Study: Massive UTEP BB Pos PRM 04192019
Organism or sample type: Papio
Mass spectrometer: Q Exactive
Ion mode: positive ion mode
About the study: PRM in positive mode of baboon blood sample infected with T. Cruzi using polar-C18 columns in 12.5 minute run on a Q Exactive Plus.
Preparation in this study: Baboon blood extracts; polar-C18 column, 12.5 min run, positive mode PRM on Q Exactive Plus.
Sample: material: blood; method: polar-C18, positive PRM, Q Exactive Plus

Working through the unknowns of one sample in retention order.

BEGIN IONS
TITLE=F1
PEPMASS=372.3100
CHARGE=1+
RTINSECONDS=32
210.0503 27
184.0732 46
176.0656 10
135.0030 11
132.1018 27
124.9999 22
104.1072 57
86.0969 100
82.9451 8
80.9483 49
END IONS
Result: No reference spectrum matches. Formula: undetermined. Fragments with one fitting formula: 104.1072 C5H14NO+, 86.0969 C5H12N+.

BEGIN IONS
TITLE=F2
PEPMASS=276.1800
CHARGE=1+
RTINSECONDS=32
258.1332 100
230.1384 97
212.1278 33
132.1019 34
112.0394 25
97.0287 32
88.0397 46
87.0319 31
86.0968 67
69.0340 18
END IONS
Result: Reads as inorganic or metal-containing ion. This scan alone may not settle the call. Estimated probability 0.78.

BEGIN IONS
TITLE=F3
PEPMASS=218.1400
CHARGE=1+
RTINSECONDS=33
202.0499 38
174.0548 46
172.0967 100 C8H14NO3+
128.0705 45 C6H10NO2+
102.0553 75 C4H8NO2+
85.0288 76 C4H5O2+
82.9454 84
70.0657 48 C4H8N+
62.9824 50
56.0502 51 C3H6N+
END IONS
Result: Composition C10H20NO4+; not identified further. This scan alone may not settle the call. Estimated probability 0.98.
